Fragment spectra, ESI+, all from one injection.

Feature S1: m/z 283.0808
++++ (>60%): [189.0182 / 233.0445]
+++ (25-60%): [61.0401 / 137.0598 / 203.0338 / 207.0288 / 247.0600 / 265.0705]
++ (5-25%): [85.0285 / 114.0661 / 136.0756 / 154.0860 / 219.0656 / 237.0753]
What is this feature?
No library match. Formula: undetermined. Mass differences fit H2O to 265.0705, 2 H2O to 247.0600, CH2O2 to 237.0753, CH2O2 + H2O to 219.0656. Low-mass fragments fit 136.0756 C8H10NO+, 114.0661 C4H8N3O+, 85.0285 C4H5O2+. Possible markers: 136.0756 (tyrosine immonium). tR 1.2 min.

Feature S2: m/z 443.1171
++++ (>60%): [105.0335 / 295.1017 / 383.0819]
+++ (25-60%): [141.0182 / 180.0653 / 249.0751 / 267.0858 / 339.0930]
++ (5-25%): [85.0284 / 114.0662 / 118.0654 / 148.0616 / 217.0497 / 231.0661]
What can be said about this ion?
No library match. Formula: undetermined. Mass differences fit C6H8O6 to 267.0858. Low-mass fragments fit 148.0616 C6H6N5+, 141.0182 C6H5O4+, 118.0654 C8H8N+, 114.0662 C4H8N3O+, 85.0284 C4H5O2+. tR 1.3 min.

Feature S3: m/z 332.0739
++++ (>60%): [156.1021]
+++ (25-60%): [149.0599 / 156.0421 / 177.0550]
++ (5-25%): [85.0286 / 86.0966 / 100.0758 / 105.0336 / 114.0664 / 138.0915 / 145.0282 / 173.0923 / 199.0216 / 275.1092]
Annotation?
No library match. Formula: undetermined. Mass differences fit C6H8O6 to 156.0421. Low-mass fragments fit 173.0923 C7H13N2O3+, 138.0915 C8H12NO+, 114.0664 C4H8N3O+, 100.0758 C5H10NO+, 86.0966 C5H12N+, 85.0286 C4H5O2+. tR 1.3 min.

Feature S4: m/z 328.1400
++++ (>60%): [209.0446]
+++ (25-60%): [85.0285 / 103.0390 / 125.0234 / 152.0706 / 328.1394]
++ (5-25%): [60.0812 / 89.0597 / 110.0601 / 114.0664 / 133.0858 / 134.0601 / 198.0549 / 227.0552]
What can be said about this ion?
Tentative composition C15H22NO7+. (p = 0.51). tR 1.4 min.
Peaks: 60.0812 C3H10N+; 85.0285 C4H5O2+; 89.0597 C4H9O2+; 103.0390 C4H7O3+; 110.0601 C6H8NO+; 125.0234 C6H5O3+; 133.0858 C6H13O3+; 134.0601 C8H8NO+; 152.0706 C8H10NO2+; 198.0549 C12H8NO2+; 209.0446 C10H9O5+; 227.0552 C10H11O6+; 328.1394 C15H22NO7+ precursor

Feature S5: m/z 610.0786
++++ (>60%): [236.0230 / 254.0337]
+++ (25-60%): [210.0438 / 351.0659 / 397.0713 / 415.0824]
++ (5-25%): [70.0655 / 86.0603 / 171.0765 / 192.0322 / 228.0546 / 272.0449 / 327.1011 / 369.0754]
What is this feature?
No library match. Formula: undetermined. Low-mass fragments fit 171.0765 C7H11N2O3+, 86.0603 C4H8NO+, 70.0655 C4H8N+. Possible markers: 70.0655 (proline immonium). tR 1.4 min.

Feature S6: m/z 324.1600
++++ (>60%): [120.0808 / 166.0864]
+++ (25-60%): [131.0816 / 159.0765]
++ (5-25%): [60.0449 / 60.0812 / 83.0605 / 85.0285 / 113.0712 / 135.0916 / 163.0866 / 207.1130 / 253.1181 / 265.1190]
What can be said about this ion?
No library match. Formula: undetermined. Low-mass fragments fit 159.0765 C6H11N2O3+, 135.0916 C8H11N2+, 131.0816 C5H11N2O2+, 120.0808 C8H10N+, 113.0712 C5H9N2O+, 85.0285 C4H5O2+, 83.0605 C4H7N2+, 60.0812 C3H10N+, 60.0449 C2H6NO+. Possible markers: 120.0808 (phenylalanine immonium). tR 1.4 min.

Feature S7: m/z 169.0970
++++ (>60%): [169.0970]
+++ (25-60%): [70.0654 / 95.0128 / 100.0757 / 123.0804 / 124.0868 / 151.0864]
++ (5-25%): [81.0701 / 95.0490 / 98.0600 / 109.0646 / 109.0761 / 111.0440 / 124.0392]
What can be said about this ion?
Ion C8H13N2O2+, likely [M+H]+ of C8H12N2O2; structure open. (p = 0.84). tR 1.7 min.
Peaks: 70.0654 C4H8N+ (loss of C4H5NO2); 81.0701 C6H9+ (loss of C2H4N2O2); 95.0128 C5H3O2+ (loss of C3H10N2); 95.0490 C6H7O+ (loss of C2H6N2O); 98.0600 C5H8NO+ (loss of C3H5NO); 100.0757 C5H10NO+ (loss of C3H3NO); 109.0646 C7H9O+ (loss of CH4N2O); 109.0761 C6H9N2+ (loss of C2H4O2); 111.0440 C6H7O2+ (loss of C2H6N2); 124.0392 C6H6NO2+ (loss of C2H7N); 151.0864 C8H11N2O+ (loss of H2O); 169.0970 C8H13N2O2+ precursor
Possible structures for C8H12N2O2 [M+H]+ (probability): N-(3-aminopropyl)furan-2-carboxamide, NCCCNC(=O)c1ccco1, p=0.15; none of these, p=0.85

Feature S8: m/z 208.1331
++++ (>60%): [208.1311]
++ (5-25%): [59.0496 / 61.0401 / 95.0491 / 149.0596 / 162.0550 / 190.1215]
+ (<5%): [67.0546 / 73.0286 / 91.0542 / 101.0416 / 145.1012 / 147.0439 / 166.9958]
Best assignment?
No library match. Formula: undetermined. Mass differences fit C3H9N to 149.0596. Low-mass fragments fit 145.1012 C11H13+, 95.0491 C6H7O+, 91.0542 C7H7+, 73.0286 C3H5O2+, 67.0546 C5H7+, 59.0496 C3H7O+. Possible markers: 91.0542 (benzyl or tropylium). tR 1.9 min.

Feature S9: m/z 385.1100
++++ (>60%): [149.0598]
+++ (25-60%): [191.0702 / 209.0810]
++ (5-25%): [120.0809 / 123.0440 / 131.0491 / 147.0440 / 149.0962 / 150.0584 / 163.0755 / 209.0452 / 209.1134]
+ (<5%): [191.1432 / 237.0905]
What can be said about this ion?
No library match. Formula candidates: C13H25N2O7S2+ (score 0.24, explains 97%). Low-mass fragments fit 149.0962 C10H13O+, 123.0440 C7H7O2+, 120.0809 C8H10N+. Possible markers: 120.0809 (phenylalanine immonium). tR 2.1 min.

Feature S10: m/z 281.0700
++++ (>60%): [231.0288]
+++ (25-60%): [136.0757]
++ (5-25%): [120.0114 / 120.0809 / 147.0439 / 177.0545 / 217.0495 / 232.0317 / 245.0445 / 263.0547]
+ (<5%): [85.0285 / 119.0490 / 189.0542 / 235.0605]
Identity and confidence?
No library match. Formula: undetermined. Low-mass fragments fit 136.0757 C8H10NO+, 120.0809 C8H10N+. Possible markers: 136.0757 (tyrosine immonium). tR 2.1 min.

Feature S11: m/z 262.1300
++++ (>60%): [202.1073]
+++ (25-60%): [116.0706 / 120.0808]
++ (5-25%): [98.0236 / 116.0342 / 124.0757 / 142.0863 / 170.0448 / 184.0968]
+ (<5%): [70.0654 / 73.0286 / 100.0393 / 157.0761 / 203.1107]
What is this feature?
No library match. Formula: undetermined. Low-mass fragments fit 142.0863 C7H12NO2+, 124.0757 C7H10NO+, 120.0808 C8H10N+, 116.0706 C5H10NO2+, 116.0342 C4H6NO3+, 98.0236 C4H4NO2+. Possible markers: 120.0808 (phenylalanine immonium). tR 2.2 min.

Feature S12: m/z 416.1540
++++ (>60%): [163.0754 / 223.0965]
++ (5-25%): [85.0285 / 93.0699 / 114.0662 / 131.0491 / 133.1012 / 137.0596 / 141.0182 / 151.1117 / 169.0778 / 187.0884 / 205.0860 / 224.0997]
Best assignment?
Ion C18H26NO10+, likely [M+NH4]+ of C18H22O10; structure open. A better scan would help confirm this. (p = 0.91). tR 2.3 min.
Peaks: 85.0285 C4H5O2+; 93.0699 C7H9+; 131.0491 C9H7O+; 133.1012 C10H13+; 137.0596 C8H9O2+; 141.0182 C6H5O4+; 151.1117 C10H15O+; 163.0754 C10H11O2+; 205.0860 C12H13O3+; 223.0965 C12H15O4+
Possible structures for C18H22O10 [M+NH4]+ (probability): COc1cc(CC2CCC(=O)O2)ccc1OC1OC(C(=O)O)C(O)C(O)C1O, p=0.22; COc1ccc(CC2CCC(=O)O2)cc1OC1OC(C(=O)O)C(O)C(O)C1O, p=0.07; none of these, p=0.71

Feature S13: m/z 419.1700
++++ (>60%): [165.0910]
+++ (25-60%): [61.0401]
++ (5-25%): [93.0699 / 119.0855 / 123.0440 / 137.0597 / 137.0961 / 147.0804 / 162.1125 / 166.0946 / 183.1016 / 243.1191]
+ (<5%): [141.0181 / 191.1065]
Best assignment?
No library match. Formula: undetermined. Low-mass fragments fit 162.1125 C7H16NO3+, 137.0961 C9H13O+, 123.0440 C7H7O2+, 119.0855 C9H11+, 93.0699 C7H9+. tR 2.4 min.

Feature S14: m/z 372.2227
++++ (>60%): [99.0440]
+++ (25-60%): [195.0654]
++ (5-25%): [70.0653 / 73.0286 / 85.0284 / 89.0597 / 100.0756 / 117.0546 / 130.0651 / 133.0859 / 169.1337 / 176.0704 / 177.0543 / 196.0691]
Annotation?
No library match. Formula: undetermined. Low-mass fragments fit 169.1337 C9H17N2O+, 133.0859 C6H13O3+, 130.0651 C9H8N+, 117.0546 C5H9O3+, 100.0756 C5H10NO+, 99.0440 C5H7O2+, 89.0597 C4H9O2+, 85.0284 C4H5O2+, 73.0286 C3H5O2+, 70.0653 C4H8N+. tR 2.5 min.

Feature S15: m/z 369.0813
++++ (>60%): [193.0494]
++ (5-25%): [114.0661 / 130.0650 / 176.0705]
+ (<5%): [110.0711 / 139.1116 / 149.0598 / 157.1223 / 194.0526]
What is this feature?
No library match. Formula: undetermined. Mass differences fit C6H8O6 to 193.0494. Low-mass fragments fit 130.0650 C9H8N+, 114.0661 C4H8N3O+. tR 2.6 min.

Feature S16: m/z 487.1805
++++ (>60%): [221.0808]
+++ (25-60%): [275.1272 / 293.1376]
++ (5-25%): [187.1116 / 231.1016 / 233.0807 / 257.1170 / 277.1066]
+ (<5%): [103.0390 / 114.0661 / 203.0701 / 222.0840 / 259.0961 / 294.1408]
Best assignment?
Tentative composition C22H31O12+. (p = 0.89). tR 2.8 min.
Peaks: 187.1116 C13H15O+; 203.0701 C12H11O3+; 221.0808 C12H13O4+; 231.1016 C14H15O3+; 233.0807 C13H13O4+; 257.1170 C16H17O3+; 275.1272 C16H19O4+; 277.1066 C15H17O5+; 293.1376 C16H21O5+

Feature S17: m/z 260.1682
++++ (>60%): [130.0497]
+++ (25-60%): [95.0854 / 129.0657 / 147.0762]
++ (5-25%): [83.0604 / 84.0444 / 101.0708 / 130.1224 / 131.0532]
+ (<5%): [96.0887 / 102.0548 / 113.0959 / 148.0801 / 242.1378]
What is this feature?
Tentatively 4-methylhexanoylglutamine, CCC(C)CCC(=O)NC(CCC(N)=O)C(=O)O or a related isomer (C12H22N2O4, [M+H]+). What was isolated is the M+1 isotope of that ion. (p = 0.52). tR 2.9 min.

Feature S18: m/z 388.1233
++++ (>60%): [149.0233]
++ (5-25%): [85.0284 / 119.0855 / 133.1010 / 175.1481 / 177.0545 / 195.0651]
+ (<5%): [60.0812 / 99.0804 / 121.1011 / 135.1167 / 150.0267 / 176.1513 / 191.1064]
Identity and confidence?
Tentatively CCOC(=O)c1ccccc1C(=O)OC1OC(C(=O)O)C(O)C(O)C1O or a related isomer (C16H18O10, [M+NH4]+). (p = 0.66). tR 2.9 min.
Peaks: 85.0284 C4H5O2+; 119.0855 C9H11+; 133.1010 C10H13+; 149.0233 C8H5O3+; 175.1481 C13H19+; 177.0545 C10H9O3+; 195.0651 C10H11O4+
Possible structures for C16H18O10 [M+NH4]+ (probability): CCOC(=O)c1ccccc1C(=O)OC1OC(C(=O)O)C(O)C(O)C1O, p=0.66; none of these, p=0.34

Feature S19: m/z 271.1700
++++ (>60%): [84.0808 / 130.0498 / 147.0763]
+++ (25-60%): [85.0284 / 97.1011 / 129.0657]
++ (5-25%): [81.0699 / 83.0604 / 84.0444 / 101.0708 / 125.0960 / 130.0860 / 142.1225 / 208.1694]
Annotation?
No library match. Formula: undetermined. Low-mass fragments fit 125.0960 C8H13O+, 97.1011 C7H13+, 85.0284 C4H5O2+, 84.0808 C5H10N+, 83.0604 C4H7N2+, 81.0699 C6H9+. Possible markers: 84.0808 (lysine or pipecolate immonium). tR 2.9 min.

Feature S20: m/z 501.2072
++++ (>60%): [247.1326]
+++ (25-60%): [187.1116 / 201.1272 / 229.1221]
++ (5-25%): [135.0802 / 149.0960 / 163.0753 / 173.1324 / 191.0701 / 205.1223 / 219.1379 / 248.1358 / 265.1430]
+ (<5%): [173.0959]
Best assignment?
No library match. Formula candidates: C22H33N2O11+ (score 0.68, explains 100%). Assuming C22H33N2O11+: fragment formulas: 265.1430 C15H21O4+, 247.1326 C15H19O3+, 229.1221 C15H17O2+, 219.1379 C14H19O2+, 205.1223 C13H17O2+, 201.1272 C14H17O+, 191.0701 C11H11O3+, 187.1116 C13H15O+, 173.1324 C13H17+, 173.0959 C12H13O+, 163.0753 C10H11O2+, 149.0960 C10H13O+, 135.0802 C9H11O+. tR 3.0 min.

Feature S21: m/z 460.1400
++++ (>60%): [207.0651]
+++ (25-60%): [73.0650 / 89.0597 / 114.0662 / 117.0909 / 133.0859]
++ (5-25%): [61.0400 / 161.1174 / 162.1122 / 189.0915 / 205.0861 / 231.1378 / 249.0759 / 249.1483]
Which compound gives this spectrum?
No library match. Formula: undetermined. Low-mass fragments fit 162.1122 C7H16NO3+, 161.1174 C8H17O3+, 133.0859 C6H13O3+, 117.0909 C6H13O2+, 114.0662 C4H8N3O+, 89.0597 C4H9O2+, 73.0650 C4H9O+. Possible markers: 133.0859 (polyethylene glycol unit), 89.0597 (polyethylene glycol unit). tR 3.2 min.

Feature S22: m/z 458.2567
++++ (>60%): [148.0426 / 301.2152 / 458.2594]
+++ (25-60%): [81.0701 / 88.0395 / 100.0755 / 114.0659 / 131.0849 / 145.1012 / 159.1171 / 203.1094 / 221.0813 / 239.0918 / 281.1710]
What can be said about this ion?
Tentative composition C23H40NO6S+. (p = 0.81). tR 3.2 min.
Peaks: 81.0701 C6H9+; 88.0395 C3H6NO2+; 100.0755 C5H10NO+; 131.0849 C10H11+; 145.1012 C11H13+; 148.0426 C5H10NO2S+; 159.1171 C12H15+; 203.1094 C10H19O2S+; 221.0813 C12H13O4+; 239.0918 C12H15O5+; 301.2152 C20H29O2+; 458.2594 C23H40NO6S+ precursor

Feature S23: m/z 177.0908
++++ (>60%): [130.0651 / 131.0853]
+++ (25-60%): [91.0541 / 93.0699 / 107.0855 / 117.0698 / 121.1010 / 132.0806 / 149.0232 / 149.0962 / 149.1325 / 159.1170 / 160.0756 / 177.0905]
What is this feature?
Ion formula C11H13O2+; adduct and structure open. (p = 1.00). tR 3.3 min.
Peaks: 91.0541 C7H7+ (loss of C4H6O2); 93.0699 C7H9+ (loss of C4H4O2); 107.0855 C8H11+ (loss of C3H2O2); 117.0698 C9H9+ (loss of C2H4O2); 121.1010 C9H13+ (loss of C2O2); 131.0853 C10H11+ (loss of CH2O2); 149.0962 C10H13O+ (loss of CO); 177.0905 C11H13O2+ precursor

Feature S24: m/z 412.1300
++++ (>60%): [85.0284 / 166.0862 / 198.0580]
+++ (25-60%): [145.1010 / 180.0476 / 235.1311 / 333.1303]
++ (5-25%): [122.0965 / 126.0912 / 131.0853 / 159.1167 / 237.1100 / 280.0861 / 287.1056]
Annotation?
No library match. Formula: undetermined. Low-mass fragments fit 159.1167 C12H15+, 145.1010 C11H13+, 131.0853 C10H11+, 126.0912 C7H12NO+, 122.0965 C8H12N+, 85.0284 C4H5O2+. tR 3.3 min.

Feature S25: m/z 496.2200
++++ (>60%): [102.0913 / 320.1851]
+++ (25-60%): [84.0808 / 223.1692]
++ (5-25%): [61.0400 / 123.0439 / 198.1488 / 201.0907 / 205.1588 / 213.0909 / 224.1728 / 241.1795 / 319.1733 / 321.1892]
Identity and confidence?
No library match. Formula: undetermined. Low-mass fragments fit 123.0439 C7H7O2+, 102.0913 C5H12NO+, 84.0808 C5H10N+. Possible markers: 84.0808 (lysine or pipecolate immonium). tR 3.3 min.

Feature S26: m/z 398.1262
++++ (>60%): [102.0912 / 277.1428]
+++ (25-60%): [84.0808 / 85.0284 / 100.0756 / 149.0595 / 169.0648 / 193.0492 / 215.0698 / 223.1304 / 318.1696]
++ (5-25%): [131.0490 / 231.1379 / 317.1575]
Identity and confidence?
Tentative composition C18H24NO7S+. A better scan would help confirm this. (p = 0.71). tR 3.4 min.
Peaks: 84.0808 C5H10N+; 85.0284 C4H5O2+; 100.0756 C5H10NO+; 102.0912 C5H12NO+; 131.0490 C9H7O+; 149.0595 C9H9O2+; 169.0648 C12H9O+; 193.0492 C10H9O4+; 215.0698 C13H11O3+; 231.1379 C15H19O2+; 277.1428 C16H21O4+; 318.1696 C18H24NO4+ (loss of SO3)

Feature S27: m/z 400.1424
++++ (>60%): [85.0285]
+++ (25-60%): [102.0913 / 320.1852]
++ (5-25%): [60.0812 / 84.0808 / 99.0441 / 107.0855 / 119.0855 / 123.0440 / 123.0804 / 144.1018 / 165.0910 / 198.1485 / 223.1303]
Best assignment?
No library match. Formula candidates: C18H26NO7S+ (score 0.80, explains 97%). Assuming C18H26NO7S+: fragment formulas: 320.1852 C18H26NO4+, 198.1485 C11H20NO2+, 165.0910 C10H13O2+, 144.1018 C7H14NO2+, 123.0804 C8H11O+, 123.0440 C7H7O2+, 119.0855 C9H11+, 107.0855 C8H11+, 102.0913 C5H12NO+, 99.0441 C5H7O2+, 85.0285 C4H5O2+, 84.0808 C5H10N+, 60.0812 C3H10N+. Mass differences fit SO3 to 320.1852. tR 3.4 min.

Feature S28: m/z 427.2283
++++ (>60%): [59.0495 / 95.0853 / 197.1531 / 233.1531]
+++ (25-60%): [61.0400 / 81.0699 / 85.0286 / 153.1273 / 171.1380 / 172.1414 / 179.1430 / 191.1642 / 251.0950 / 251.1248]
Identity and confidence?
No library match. Formula: undetermined. Low-mass fragments fit 171.1380 C10H19O2+, 153.1273 C10H17O+, 95.0853 C7H11+, 85.0286 C4H5O2+, 81.0699 C6H9+, 59.0495 C3H7O+. tR 3.5 min.

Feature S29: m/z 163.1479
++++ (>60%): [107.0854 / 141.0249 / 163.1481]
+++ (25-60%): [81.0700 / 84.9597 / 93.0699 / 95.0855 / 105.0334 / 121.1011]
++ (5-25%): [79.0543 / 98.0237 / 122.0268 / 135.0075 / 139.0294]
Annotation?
Ion formula C12H19+; adduct and structure open. tR 3.5 min.

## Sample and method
Species: Homo sapiens
Acquired on: Q Exactive
Study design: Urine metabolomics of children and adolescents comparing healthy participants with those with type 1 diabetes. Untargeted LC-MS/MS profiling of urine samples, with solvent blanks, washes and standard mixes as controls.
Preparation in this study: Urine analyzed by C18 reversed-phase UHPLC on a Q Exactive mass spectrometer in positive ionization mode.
Material: urine
Clinical group: healthy
Method: C18 RP-UHPLC positive mode, Q Exactive
Project: SEED Grants - - Urine
Accession: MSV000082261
